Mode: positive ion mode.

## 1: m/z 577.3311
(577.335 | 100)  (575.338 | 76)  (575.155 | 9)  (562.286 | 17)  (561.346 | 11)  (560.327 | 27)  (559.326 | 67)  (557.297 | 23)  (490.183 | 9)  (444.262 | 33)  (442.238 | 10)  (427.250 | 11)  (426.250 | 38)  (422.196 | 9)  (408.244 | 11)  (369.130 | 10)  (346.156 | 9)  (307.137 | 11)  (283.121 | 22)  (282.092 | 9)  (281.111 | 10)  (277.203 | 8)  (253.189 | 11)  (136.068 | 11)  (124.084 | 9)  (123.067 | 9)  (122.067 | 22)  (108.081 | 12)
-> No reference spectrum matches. Formula: undetermined. Fragments with one fitting formula: 108.081 C7H10N+. It comes off at 12.1 min.

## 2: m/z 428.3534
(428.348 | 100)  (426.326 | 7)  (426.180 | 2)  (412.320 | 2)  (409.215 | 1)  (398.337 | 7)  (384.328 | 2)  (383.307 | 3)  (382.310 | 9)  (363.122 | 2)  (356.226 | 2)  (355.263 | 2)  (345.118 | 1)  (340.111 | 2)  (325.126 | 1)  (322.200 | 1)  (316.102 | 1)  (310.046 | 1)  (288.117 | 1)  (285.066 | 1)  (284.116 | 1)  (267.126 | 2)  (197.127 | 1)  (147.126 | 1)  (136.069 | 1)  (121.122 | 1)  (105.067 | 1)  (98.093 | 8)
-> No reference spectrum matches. Formula: undetermined. Precursor loses CH2O to 398.337, C2H6O to 382.310. It comes off at 12.1 min.

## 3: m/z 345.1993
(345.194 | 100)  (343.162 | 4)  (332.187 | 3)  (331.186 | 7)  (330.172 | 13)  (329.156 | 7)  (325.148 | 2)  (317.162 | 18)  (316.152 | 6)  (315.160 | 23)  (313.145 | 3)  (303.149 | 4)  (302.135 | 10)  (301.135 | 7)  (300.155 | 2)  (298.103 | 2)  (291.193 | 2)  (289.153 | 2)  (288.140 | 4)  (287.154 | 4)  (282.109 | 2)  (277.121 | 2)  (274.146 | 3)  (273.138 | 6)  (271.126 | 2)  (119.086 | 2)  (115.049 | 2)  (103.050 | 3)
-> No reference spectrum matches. Formula candidates: C23H25N2O+ 0.29. Precursor loses C2H4 to 317.162, C3H6 to 303.149. Fragments with one fitting formula: 119.086 C9H11+. It comes off at 12.2 min.

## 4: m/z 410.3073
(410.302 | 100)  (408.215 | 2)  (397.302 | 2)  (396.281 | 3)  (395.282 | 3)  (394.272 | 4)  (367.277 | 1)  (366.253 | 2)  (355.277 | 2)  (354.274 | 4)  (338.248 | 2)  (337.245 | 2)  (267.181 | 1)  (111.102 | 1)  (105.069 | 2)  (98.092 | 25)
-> Tentative composition C27H40NO2+. It comes off at 11.8 min.

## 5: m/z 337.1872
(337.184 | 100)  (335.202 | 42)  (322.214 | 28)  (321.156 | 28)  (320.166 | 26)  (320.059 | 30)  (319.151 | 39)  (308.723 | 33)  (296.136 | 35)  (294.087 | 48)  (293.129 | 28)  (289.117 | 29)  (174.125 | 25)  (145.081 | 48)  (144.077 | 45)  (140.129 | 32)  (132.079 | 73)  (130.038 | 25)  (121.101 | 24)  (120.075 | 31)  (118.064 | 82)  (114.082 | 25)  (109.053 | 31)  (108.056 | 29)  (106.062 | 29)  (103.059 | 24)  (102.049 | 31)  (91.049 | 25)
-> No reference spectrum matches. Formula: undetermined. Fragments with one fitting formula: 121.101 C9H13+. It comes off at 12.4 min.

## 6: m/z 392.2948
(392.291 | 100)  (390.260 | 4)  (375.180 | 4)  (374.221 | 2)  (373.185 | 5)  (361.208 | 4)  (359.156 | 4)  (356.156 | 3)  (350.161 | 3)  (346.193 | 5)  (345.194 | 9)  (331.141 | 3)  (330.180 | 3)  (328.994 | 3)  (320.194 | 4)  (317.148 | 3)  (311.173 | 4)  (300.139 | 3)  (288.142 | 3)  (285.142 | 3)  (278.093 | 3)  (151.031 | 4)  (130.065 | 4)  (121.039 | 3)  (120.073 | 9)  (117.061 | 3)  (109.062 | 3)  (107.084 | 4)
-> Tentative composition C27H38NO+. Another ion of the same compound would help confirm this. It comes off at 11.7 min.

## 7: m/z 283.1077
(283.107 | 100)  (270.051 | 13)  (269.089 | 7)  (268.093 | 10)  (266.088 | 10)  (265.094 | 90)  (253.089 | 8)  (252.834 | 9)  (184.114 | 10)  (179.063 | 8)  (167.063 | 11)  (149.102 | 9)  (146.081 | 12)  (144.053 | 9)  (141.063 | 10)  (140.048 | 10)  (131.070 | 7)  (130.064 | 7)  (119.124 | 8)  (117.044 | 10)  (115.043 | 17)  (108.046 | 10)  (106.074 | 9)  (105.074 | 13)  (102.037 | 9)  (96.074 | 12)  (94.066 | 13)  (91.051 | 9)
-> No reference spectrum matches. Formula: undetermined. Precursor loses H2O to 265.094. Fragments with one fitting formula: 94.066 C6H8N+. It comes off at 12.7 min.

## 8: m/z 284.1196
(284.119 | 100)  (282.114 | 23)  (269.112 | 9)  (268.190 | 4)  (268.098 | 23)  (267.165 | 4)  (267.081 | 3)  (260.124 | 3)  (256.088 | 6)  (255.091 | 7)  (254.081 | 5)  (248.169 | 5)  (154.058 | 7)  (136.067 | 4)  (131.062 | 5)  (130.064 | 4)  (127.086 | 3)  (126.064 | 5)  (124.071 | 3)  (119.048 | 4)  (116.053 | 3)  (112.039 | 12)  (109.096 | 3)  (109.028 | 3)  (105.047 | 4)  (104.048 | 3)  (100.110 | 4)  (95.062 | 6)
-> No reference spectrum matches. Formula: undetermined. Fragments with one fitting formula: 112.039 C5H6NO2+, 100.110 C6H14N+. It comes off at 11.9 min.

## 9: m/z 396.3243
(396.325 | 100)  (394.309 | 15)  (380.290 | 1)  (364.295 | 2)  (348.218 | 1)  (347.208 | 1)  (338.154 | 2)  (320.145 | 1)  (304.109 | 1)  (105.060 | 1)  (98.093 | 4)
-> Ion C27H42NO+, likely [M+H]+ of C27H41NO; structure open. It comes off at 12.8 min.

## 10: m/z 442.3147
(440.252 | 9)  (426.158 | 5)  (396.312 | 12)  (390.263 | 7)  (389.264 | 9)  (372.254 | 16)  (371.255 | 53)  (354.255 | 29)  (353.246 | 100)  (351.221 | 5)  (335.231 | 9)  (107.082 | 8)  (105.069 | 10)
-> [M+NH4]+ of C24H40O6; best candidate, uncertain: CC(CCC(=O)O)C1CCC2C3C(O)C(O)C4CC(O)CCC4(C)C3CC(O)C12C. Likely class: Steroids and steroid derivatives. It comes off at 12.1 min.
Structure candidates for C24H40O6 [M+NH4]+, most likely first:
- CC(CCC(=O)O)C1CCC2C3C(O)C(O)C4CC(O)CCC4(C)C3CC(O)C12C: 0.63
- CC(CCC(=O)O)C1CCC2C3C(O)CC4(O)CC(O)CCC4(C)C3CC(O)C12C: 0.04
- 2b-Hydroxycholate, CC(CCC(=O)O)C1CCC2C3C(O)CC4CC(O)C(O)CC4(C)C3CC(O)C12C: 0.03
- something else: 0.30
Peak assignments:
- 105.069 = C8H9+
- 353.246 = C24H33O2+ (loss of H11NO4)
- 371.255 = C24H35O3+ (loss of H9NO3)
- 372.254 = C23H34NO3+ (loss of CH10O3)
- 389.264 = C24H37O4+ (loss of 2 H2O + NH3)
- 390.263 = C23H36NO4+ (loss of CH8O2)
- 396.312 = C23H42NO4+ (loss of CH2O2)

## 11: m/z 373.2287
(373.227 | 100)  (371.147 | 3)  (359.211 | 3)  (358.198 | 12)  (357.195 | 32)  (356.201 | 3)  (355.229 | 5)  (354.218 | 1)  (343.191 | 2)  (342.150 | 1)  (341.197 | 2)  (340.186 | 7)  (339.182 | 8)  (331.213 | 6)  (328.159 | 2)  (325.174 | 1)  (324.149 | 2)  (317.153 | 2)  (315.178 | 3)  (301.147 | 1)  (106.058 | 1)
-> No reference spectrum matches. Formula candidates: C17H33N4O3S+ 0.24. Precursor loses C2H2O to 331.213. It comes off at 12.3 min.

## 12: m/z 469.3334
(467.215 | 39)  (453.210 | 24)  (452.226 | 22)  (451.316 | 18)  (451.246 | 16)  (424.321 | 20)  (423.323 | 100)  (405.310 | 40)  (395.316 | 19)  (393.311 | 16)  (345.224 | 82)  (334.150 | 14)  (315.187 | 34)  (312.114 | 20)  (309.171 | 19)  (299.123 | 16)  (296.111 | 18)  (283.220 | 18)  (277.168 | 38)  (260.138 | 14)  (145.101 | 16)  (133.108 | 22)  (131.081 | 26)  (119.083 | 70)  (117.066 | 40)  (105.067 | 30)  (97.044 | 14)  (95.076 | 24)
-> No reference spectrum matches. Formula: undetermined. Precursor loses H2O to 451.316, CH2O2 to 423.323, CH2O2 + H2O to 405.310. Fragments with one fitting formula: 145.101 C11H13+. It comes off at 11.9 min.

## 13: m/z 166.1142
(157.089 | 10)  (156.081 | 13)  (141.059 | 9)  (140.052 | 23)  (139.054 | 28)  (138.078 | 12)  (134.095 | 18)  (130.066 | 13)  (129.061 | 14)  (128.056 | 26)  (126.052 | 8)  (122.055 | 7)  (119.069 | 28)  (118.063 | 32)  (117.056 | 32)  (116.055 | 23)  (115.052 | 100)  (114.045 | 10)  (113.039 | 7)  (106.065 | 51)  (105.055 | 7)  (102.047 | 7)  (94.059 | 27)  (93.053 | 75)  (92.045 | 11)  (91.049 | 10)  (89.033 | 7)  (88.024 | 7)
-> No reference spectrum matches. Formula: undetermined. It comes off at 12.2 min.

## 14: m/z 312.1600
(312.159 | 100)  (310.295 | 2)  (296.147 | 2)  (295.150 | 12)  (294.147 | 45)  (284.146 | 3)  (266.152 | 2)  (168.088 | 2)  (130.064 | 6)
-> Ion C19H22NO3+, likely [M+H]+ of C19H21NO3; structure open. It comes off at 12.5 min.
Peak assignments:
- 130.064 = C9H8N+
- 266.152 = C18H20NO+ (loss of CH2O2)
- 294.147 = C19H20NO2+ (loss of H2O)
- 312.159 = precursor

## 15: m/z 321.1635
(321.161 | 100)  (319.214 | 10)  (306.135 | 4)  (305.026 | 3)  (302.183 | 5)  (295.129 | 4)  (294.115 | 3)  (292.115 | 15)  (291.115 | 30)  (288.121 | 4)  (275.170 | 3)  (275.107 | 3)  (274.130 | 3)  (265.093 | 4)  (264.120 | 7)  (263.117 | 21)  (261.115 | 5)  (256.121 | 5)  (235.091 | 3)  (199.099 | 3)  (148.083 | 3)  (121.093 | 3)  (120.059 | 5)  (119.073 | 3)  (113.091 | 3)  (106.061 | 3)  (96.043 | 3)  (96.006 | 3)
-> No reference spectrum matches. Formula: undetermined. It comes off at 11.8 min.

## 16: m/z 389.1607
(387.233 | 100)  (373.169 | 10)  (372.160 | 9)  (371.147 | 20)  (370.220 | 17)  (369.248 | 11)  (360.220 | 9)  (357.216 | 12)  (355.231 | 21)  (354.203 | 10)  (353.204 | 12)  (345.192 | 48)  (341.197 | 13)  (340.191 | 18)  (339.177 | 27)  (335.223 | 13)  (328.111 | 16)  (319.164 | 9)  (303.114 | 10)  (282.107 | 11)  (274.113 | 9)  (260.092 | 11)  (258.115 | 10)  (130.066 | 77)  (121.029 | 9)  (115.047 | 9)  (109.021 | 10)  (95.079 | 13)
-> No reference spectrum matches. Formula: undetermined. Precursor loses H2O to 371.147. It comes off at 11.7 min.

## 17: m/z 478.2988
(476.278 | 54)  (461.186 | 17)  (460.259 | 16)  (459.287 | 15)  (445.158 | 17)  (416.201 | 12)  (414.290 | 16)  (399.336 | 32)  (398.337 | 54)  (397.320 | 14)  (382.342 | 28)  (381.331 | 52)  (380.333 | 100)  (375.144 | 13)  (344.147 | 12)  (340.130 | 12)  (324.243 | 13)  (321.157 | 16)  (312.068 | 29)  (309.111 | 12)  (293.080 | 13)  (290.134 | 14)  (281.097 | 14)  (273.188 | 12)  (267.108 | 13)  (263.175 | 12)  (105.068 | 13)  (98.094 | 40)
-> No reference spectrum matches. Formula: undetermined. Precursor loses SO3 to 398.337. Fragments with one fitting formula: 98.094 C6H12N+. It comes off at 12.8 min.

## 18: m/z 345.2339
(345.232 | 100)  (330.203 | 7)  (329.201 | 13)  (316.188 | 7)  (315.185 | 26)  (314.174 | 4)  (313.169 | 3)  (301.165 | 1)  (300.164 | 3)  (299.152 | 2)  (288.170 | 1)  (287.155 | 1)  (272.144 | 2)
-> Tentative composition C24H29N2+. It comes off at 12.9 min.
Structure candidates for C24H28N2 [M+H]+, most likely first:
- CC1=CC(C)(C)Nc2ccc(-c3ccc4c(c3)C(C)=CC(C)(C)N4)cc21: 0.13
- 2-tert-butyl-6-[3-(6-tert-butyl-2-pyridinyl)phenyl]pyridine, CC(C)(C)c1cccc(-c2cccc(-c3cccc(C(C)(C)C)n3)c2)n1: 0.04
- something else: 0.83
Peak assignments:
- 272.144 = C20H18N+ (loss of C4H11N)
- 287.155 = C20H19N2+ (loss of C4H10)
- 315.185 = C22H23N2+ (loss of C2H6)
- 329.201 = C23H25N2+ (loss of CH4)
- 345.232 = precursor

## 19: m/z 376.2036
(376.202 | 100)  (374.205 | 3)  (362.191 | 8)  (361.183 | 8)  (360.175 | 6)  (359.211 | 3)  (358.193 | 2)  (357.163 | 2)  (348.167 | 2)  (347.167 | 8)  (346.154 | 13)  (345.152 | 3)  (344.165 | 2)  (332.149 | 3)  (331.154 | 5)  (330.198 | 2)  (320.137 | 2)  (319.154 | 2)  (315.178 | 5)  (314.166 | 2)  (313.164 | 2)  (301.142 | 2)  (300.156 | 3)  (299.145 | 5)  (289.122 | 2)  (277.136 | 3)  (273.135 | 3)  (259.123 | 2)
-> Ion C23H26N3O2+, likely [M+H]+ of C23H25N3O2; structure open. It comes off at 12.8 min.

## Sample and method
MS platform: micrOTOF-Q II
Preparation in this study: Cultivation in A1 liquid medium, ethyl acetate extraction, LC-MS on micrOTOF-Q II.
Method: micrOTOF-Q II
Medium: A1 liquid medium
Extract: ethyl acetate
Material: bacterial culture extract
Run type: medium control
Project: Marine Bacteria from Sao / Brazil
